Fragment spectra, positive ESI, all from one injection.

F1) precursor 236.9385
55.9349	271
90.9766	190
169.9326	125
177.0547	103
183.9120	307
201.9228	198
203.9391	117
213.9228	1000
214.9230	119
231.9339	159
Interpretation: Likely inorganic or metal-containing ion. RT = 6 s

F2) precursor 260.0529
72.0811	71 = C4H10N+ loss of C4H5KO6
84.0809	187 = C5H10N+ loss of C3H5KO6
86.0966	263 = C5H12N+ loss of C3H3KO6
114.0661	50
122.9245	193
129.1022	76
130.0861	88 = C6H12NO2+ loss of C2H3KO4
147.1130	59
191.9823	53 = C7H5KO4+•
260.0529	1000 = C8H15KNO6+ precursor
Interpretation: Tentatively N-acetylglucosamine, CC(=O)NC1C(O)OC(CO)C(O)C1O or a related isomer (C8H15NO6, [M+K]+). This ion alone may not settle the call. RT = 16 s

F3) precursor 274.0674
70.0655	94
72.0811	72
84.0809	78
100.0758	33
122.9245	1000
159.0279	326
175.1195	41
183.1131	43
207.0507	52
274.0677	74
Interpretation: Low-mass fragments fit 84.0809 C5H10N+, 72.0811 C4H10N+, 70.0655 C4H8N+. RT = 16 s

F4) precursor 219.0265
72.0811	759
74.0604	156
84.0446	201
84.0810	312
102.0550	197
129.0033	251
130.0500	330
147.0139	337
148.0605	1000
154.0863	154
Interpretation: Low-mass fragments fit 130.0500 C5H8NO3+, 102.0550 C4H8NO2+, 84.0446 C4H6NO+, 74.0604 C3H8NO+. Commonly read as 84.0446 (glutamate or glutamine fragment), though other structures fit. RT = 17 s

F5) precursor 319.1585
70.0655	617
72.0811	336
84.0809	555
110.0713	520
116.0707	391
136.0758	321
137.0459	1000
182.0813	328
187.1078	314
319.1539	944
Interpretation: Low-mass fragments fit 116.0707 C5H10NO2+, 84.0809 C5H10N+, 72.0811 C4H10N+, 70.0655 C4H8N+. Commonly read as 84.0809 (lysine or pipecolate immonium), 70.0655 (proline immonium), though other structures fit. RT = 20 s

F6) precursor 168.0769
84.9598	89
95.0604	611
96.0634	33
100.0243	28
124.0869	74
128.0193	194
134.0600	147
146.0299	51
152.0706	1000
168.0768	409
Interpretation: Composition C7H10N3O2+; not identified further. Much of the strong signal is not assigned to this ion. RT = 15 s

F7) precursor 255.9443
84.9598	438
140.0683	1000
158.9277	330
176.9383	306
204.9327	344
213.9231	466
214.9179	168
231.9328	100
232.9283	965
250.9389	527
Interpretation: Likely inorganic or metal-containing ion. RT = 10 s

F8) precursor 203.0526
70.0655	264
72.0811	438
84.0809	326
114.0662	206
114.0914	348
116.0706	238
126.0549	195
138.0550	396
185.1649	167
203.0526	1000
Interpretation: Unassigned. RT = 16 s

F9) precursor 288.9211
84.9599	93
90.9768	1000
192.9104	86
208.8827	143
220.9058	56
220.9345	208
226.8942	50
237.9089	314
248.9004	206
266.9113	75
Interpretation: Likely inorganic or metal-containing ion. RT = 5 s

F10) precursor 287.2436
70.0655	34
72.0811	31
100.0757	1000 = C5H10NO+ (piece *CCCNC(C)=O)
101.0790	55
120.9663	31
171.1493	914 = C9H19N2O+ (piece *CCCCNCCCNC(C)=O)
172.1528	98
269.2333	40 = C14H29N4O+ loss of H2O
287.2437	206 = C14H31N4O2+ precursor
Interpretation: Likely N1,N12-Diacetylspermine, CC(=O)NCCCNCCCCNCCCNC(C)=O (C14H30N4O2, [M+H]+). RT = 17 s.
Chance of each structure for C14H30N4O2 [M+H]+: 0.73 N1,N12-Diacetylspermine, CC(=O)NCCCNCCCCNCCCNC(C)=O | 0.27 not listed

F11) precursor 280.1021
84.0809	315 = C5H10N+ loss of C5H8O8
97.0285	272 = C5H5O2+ loss of C5H13NO6
130.0863	286 = C6H12NO2+ loss of C4H6O6
180.0656	388 = C9H10NO3+ loss of CH8O5
216.1232	505
226.0712	275 = C10H12NO5+ loss of 3 H2O
244.0815	293 = C10H14NO6+ loss of 2 H2O
244.1179	466
262.0922	425 = C10H16NO7+ loss of H2O
262.1284	1000
Interpretation: C10H18NO8+; most likely C10H17NO8 as [M+H]+. No structure assigned. A better scan would help confirm this. RT = 20 s.
Chance of each structure for C10H17NO8 [M+H]+: 0.07 O=C(O)CCC(NCC1(O)OCC(O)C1O)C(=O)O (in silico) | 0.04 O=C(O)CCC(NCC(=O)C(O)C(O)CO)C(=O)O (in silico) | 0.03 NC(CCC(=O)O)C(=O)OCC1OC(O)C(O)C1O | 0.86 not listed

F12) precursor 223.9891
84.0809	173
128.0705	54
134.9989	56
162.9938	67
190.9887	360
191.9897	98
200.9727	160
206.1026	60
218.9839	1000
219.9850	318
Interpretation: Likely metal adduct ion. RT = 14 s

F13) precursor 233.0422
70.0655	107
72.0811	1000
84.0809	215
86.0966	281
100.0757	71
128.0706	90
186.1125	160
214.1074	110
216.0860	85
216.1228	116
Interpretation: Low-mass fragments fit 84.0809 C5H10N+, 72.0811 C4H10N+, 70.0655 C4H8N+. Commonly read as 84.0809 (lysine or pipecolate immonium), though other structures fit. RT = 18 s

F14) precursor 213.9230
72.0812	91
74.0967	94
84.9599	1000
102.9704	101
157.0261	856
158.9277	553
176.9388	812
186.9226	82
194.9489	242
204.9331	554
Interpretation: Likely inorganic or metal-containing ion. RT = 10 s

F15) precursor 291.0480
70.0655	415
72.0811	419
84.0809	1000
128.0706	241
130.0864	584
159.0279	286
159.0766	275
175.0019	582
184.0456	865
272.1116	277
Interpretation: Low-mass fragments fit 84.0809 C5H10N+, 72.0811 C4H10N+, 70.0655 C4H8N+. Commonly read as 84.0809 (lysine or pipecolate immonium), 70.0655 (proline immonium), though other structures fit. RT = 18 s

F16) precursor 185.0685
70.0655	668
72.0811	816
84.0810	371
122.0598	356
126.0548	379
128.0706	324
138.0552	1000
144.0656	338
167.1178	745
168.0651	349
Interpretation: Low-mass fragments fit 144.0656 C6H10NO3+, 72.0811 C4H10N+, 70.0655 C4H8N+. Commonly read as 70.0655 (proline immonium), though other structures fit. RT = 16 s

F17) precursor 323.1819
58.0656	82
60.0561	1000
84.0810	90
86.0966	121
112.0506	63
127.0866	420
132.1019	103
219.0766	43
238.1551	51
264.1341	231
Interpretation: Low-mass fragments fit 86.0966 C5H12N+, 84.0810 C5H10N+, 58.0656 C3H8N+. RT = 24 s

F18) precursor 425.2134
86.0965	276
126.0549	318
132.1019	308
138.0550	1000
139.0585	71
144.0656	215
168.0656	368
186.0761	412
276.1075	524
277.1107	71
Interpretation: Low-mass fragments fit 144.0656 C6H10NO3+, 86.0965 C5H12N+. Commonly read as 86.0965 (leucine or isoleucine immonium), though other structures fit. RT = 24 s

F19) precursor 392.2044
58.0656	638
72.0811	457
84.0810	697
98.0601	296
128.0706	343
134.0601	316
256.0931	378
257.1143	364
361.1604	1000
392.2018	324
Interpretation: Low-mass fragments fit 84.0810 C5H10N+, 72.0811 C4H10N+, 58.0656 C3H8N+. Commonly read as 84.0810 (lysine or pipecolate immonium), though other structures fit. RT = 21 s

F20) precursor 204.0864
72.0811	207 = C4H10N+ loss of C4H4O5
84.0445	320 = C4H6NO+ loss of C4H8O4
84.0809	297 = C5H10N+ loss of C3H4O5
126.0549	490 = C6H8NO2+ loss of C2H6O3
130.0499	197 = C5H8NO3+ loss of C3H6O2
138.0549	1000 = C7H8NO2+ loss of CH6O3
140.0706	183 = C7H10NO2+ loss of CH2O2 + H2O
144.0655	380 = C6H10NO3+ loss of C2H4O2
158.0812	231 = C7H12NO3+ loss of CH2O2
186.0757	256 = C8H12NO4+ loss of H2O
Interpretation: Likely N-acetylglucosamine, CC(=O)NC1C(O)OC(CO)C(O)C1O or a close isomer (C8H15NO6, [M+H-H2O]+). RT = 19 s.
Chance of each structure for C8H15NO6 [M+H-H2O]+: 0.43 N-acetylglucosamine, CC(=O)NC1C(O)OC(CO)C(O)C1O | 0.05 N-Acetyl-D-Mannosamine, CC(=O)NC(C=O)C(O)C(O)C(O)CO | 0.04 CC(=O)NC1C(O)C(O)OC(CO)C1O | 0.48 not listed

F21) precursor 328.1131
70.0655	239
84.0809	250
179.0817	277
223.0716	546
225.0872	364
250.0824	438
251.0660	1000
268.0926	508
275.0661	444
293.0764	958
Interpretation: Likely metal adduct ion. RT = 21 s

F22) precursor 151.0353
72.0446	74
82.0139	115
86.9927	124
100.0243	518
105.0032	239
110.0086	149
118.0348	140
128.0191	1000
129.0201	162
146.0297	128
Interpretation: Probably not a sample metabolite as such: magnesium adduct ion, MgC5H7N2O2+. RT = 14 s

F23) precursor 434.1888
70.0655	104 = C4H8N+
72.0811	208 = C4H10N+
84.0810	96 = C5H10N+
127.0867	159 = C6H11N2O+
169.0974	406 = C8H13N2O2+
201.0694	250
306.1300	61 = C12H24N3O2S2+ loss of C5H8N2O2
323.1570	136 = C12H27N4O2S2+ loss of C5H5NO2
416.1793	60 = C17H30N5O3S2+ loss of H2O
434.1891	1000 = C17H32N5O4S2+ precursor
Interpretation: C17H32N5O4S2+; most likely C17H31N5O4S2 as [M+H]+. No structure assigned. RT = 18 s

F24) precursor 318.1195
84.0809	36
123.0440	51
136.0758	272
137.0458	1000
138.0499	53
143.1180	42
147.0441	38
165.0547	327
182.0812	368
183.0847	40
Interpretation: Unassigned. RT = 22 s

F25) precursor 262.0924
72.0811	691 = C4H10N+ loss of C6H6O7
81.0337	448 = C5H5O+ loss of C5H11NO6
84.0446	419 = C4H6NO+ loss of C6H10O6
84.0809	1000 = C5H10N+ loss of C5H6O7
128.0706	391 = C6H10NO2+ loss of C4H6O5
130.0863	484 = C6H12NO2+ loss of C4H4O5
148.0604	385 = C5H10NO4+ loss of C5H6O3
180.0656	399 = C9H10NO3+ loss of CH6O4
216.1231	718
244.1185	625
Interpretation: C10H16NO7+; most likely C10H15NO7 as [M+H]+. No structure assigned. RT = 20 s

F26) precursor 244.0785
70.0655	412 = C4H8N+ loss of C4H7NaO6
84.0445	107 = C4H6NO+ loss of C4H9NaO5
84.0809	325 = C5H10N+ loss of C3H5NaO6
100.0757	104 = C5H10NO+ loss of C3H5NaO5
112.0506	983
116.0706	225 = C5H10NO2+ loss of C3H5NaO4
125.0346	80
226.0688	192 = C8H13NNaO5+ loss of H2O
227.1025	176
244.0791	1000 = C8H15NNaO6+ precursor
Interpretation: C8H15NNaO6+; most likely C8H15NO6 as [M+Na]+. No structure assigned. RT = 19 s.
Chance of each structure for C8H15NO6 [M+Na]+: 0.25 N-acetylglucosamine, CC(=O)NC1C(O)OC(CO)C(O)C1O | 0.14 CN(C=O)C1C(O)OC(CO)C(O)C1O | 0.09 N-Acetyl-D-Mannosamine, CC(=O)NC(C=O)C(O)C(O)C(O)CO | 0.52 not listed

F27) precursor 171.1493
72.0811	77 = C4H10N+ loss of C5H9NO
84.0810	110 = C5H10N+ loss of C4H9NO
96.0683	84
100.0757	1000 = C5H10NO+ loss of C4H9N
109.0762	91 = C6H9N2+ loss of C3H10O
113.0209	276
130.0167	93
152.0320	132
153.0746	218
171.1492	581 = C9H19N2O+ precursor
Interpretation: C9H19N2O+; most likely C9H18N2O as [M+H]+. No structure assigned. RT = 15 s

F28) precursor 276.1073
84.0445	110 = C4H6NO+ loss of C7H12O6
86.0965	119 = C5H12N+ loss of C6H6O7
126.0550	282 = C6H8NO2+ loss of C5H10O5
138.0550	1000 = C7H8NO2+ loss of C4H10O5
139.0586	77
144.0656	222 = C6H10NO3+ loss of C5H8O4
168.0656	159 = C8H10NO3+ loss of C3H8O4
186.0761	103 = C8H12NO4+ loss of C3H6O3
230.1388	135
258.1331	95
Interpretation: Likely N-Acetylmuramic Acid, CC(=O)NC1C(O)OC(CO)C(O)C1OC(C)C(=O)O (C11H19NO8, [M+H-H2O]+). RT = 23 s.
Chance of each structure: 0.74 N-Acetylmuramic Acid, CC(=O)NC1C(O)OC(CO)C(O)C1OC(C)C(=O)O as [M+H-H2O]+ | 0.13 CC(O)=NC1C2OCC(O2)C(O)C1OC(C)C(=O)O as [M+H]+ | 0.13 not listed

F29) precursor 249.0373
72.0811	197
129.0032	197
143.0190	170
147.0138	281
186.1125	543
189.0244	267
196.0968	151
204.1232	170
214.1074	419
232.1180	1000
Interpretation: Low-mass fragments fit 72.0811 C4H10N+. RT = 17 s

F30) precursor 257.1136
70.0655	306 = C4H8N+ loss of C7H9NO5
72.0811	81 = C4H10N+ loss of C7H7NO5
84.0809	167 = C5H10N+ loss of C6H7NO5
112.0506	269
116.0706	248 = C5H10NO2+ loss of C6H7NO3
123.0553	139 = C6H7N2O+ loss of C5H10O4
126.0662	1000
196.0720	354 = C10H12O4+•
239.1021	160 = C11H15N2O4+ loss of H2O
257.1152	564 = C11H17N2O5+ precursor
Interpretation: Best ion formula, uncertain: C11H17N2O5+. A better scan would help confirm this. RT = 22 s

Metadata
Organism: Mus musculus
Instrument: Q Exactive
Preparation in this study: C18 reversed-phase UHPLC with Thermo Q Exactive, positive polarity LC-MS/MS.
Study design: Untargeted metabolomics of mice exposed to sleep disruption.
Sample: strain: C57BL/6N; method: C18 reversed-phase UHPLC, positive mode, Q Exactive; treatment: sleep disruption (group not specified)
Data set: ONR MouseStudy
Tags: Sleep disruption
Accession: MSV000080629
